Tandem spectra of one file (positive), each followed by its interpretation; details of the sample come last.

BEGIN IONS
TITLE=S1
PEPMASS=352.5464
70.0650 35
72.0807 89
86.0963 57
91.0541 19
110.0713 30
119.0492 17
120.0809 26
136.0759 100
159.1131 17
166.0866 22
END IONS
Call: Small ions: 136.0759 C8H10NO+, 120.0809 C8H10N+, 110.0713 C5H8N3+, 91.0541 C7H7+, 86.0963 C5H12N+, 72.0807 C4H10N+, 70.0650 C4H8N+. Often a marker: 136.0759 (tyrosine immonium), 120.0809 (phenylalanine immonium), 110.0713 (histidine immonium); isomers are possible. No formula scored well. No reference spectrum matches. Observed at 3.5 min.

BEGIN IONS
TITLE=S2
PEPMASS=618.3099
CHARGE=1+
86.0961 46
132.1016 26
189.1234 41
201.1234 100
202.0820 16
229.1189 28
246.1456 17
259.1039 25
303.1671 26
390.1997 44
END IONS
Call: Tentative composition C25H44N7O11+. Observed at 3.5 min.
Fragment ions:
86.0961 C5H12N+
132.1016 C6H14NO2+
189.1234 C8H17N2O3+
201.1234 C9H17N2O3+
202.0820 C7H12N3O4+
259.1039 C9H15N4O5+
303.1671 C12H23N4O5+
Ranked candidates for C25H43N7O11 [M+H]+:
CCC(C)C(NC(=O)C(N)CC(=O)O)C(=O)NCC(=O)NC(CO)C(=O)NC(CC(N)=O)C(=O)NC(CC(C)C)C(=O)O (in silico), p=0.11
none of these, p=0.89

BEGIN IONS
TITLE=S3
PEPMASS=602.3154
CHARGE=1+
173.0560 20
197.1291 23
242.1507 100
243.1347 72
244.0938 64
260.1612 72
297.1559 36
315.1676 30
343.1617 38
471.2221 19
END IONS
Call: Tentative composition C25H44N7O10+. Observed at 3.6 min.
Fragment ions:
197.1291 C10H17N2O2+
244.0938 C10H10N7O+
297.1559 C13H21N4O4+
343.1617 C14H23N4O6+

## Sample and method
Organism or sample type: Burkholderia
Instrument: Orbitrap ID-X
Preparation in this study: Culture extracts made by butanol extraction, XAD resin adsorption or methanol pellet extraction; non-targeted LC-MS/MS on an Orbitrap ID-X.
Run details: extract: methanol pellet extraction; method: Orbitrap ID-X LC-MS/MS
Data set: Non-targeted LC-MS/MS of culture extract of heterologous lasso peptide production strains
